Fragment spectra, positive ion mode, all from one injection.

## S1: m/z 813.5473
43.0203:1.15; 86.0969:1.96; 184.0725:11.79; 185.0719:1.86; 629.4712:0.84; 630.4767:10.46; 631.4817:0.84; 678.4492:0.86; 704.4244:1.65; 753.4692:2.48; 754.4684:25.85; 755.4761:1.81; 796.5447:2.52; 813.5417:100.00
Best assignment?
Mass differences fit C3H9N to 754.4684. Low-mass fragments fit 86.0969 C5H12N+. No formula scored well. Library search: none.

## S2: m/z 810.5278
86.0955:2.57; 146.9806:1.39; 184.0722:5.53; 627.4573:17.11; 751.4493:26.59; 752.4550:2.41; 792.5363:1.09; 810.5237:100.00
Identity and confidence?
Mass differences fit C3H9N to 751.4493. Low-mass fragments fit 86.0955 C5H12N+. No formula scored well. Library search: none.

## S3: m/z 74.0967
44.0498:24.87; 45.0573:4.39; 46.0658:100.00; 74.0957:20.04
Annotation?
The ion is C4H12N+. Likely class: Organonitrogen compounds. This scan alone may not settle the call. Confidence 0.98.
Annotated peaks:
- 74.0957 C4H12N+ precursor
- 46.0658 C2H8N+ loss of C2H4
- 44.0498 C2H6N+ loss of C2H6

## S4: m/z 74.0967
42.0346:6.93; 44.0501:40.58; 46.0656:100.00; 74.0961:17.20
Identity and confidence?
The ion is C4H12N+. Likely class: Organonitrogen compounds. Confidence 1.00.
Annotated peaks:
- 74.0961 C4H12N+ precursor
- 46.0656 C2H8N+ loss of C2H4
- 44.0501 C2H6N+ loss of C2H6

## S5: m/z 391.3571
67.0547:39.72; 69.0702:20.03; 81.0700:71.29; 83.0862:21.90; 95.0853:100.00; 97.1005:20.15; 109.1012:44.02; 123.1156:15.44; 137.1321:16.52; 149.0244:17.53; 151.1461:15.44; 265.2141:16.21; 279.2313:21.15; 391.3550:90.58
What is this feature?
Ion C26H47O2+, likely [M+H]+ of C26H46O2; structure open. Likely class: Fatty Acyls. Confidence 0.88.
Annotated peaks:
- 391.3550 C26H47O2+ precursor
- 279.2313 C18H31O2+ loss of C8H16
- 265.2141 C17H29O2+ loss of C9H18
- 137.1321 C10H17+
- 123.1156 C9H15+
- 109.1012 C8H13+
- 97.1005 C7H13+
- 95.0853 C7H11+
- 83.0862 C6H11+
- 81.0700 C6H9+
- 69.0702 C5H9+
- 67.0547 C5H7+

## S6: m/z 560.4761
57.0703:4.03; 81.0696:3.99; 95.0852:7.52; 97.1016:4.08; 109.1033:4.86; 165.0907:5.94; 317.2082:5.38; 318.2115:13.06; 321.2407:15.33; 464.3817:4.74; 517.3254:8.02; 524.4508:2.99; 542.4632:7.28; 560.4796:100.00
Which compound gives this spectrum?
Mass differences fit H2O to 542.4632. Low-mass fragments fit 97.1016 C7H13+, 95.0852 C7H11+, 81.0696 C6H9+, 57.0703 C4H9+. No formula scored well. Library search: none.

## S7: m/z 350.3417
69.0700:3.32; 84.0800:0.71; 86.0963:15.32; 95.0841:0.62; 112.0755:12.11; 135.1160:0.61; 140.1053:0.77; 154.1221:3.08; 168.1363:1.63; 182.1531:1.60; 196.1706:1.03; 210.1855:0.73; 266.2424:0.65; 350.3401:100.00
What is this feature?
Probably FA 18:1 amide of piperidine, C23H43NO, as [M+H]+. Confidence 0.79.
Annotated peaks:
- 350.3401 C23H44NO+ precursor
- 210.1855 C13H24NO+ loss of C10H20
- 196.1706 C12H22NO+ loss of C11H22
- 182.1531 C11H20NO+ loss of C12H24
- 154.1221 C9H16NO+ loss of C14H28
- 135.1160 C10H15+
- 112.0755 C6H10NO+
- 95.0841 C7H11+
- 86.0963 C5H12N+
- 84.0800 C5H10N+
- 69.0700 C5H9+

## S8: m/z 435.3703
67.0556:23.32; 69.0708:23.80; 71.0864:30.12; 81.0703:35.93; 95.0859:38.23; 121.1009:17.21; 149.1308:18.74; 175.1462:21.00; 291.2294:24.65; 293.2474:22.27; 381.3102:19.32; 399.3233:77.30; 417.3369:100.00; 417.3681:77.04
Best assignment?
Low-mass fragments fit 121.1009 C9H13+, 95.0859 C7H11+, 81.0703 C6H9+, 71.0864 C5H11+, 69.0708 C5H9+. No formula scored well. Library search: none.

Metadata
Organism: Homo sapiens
Mass spectrometer: 6545 Q-TOF LC/MS
Dataset: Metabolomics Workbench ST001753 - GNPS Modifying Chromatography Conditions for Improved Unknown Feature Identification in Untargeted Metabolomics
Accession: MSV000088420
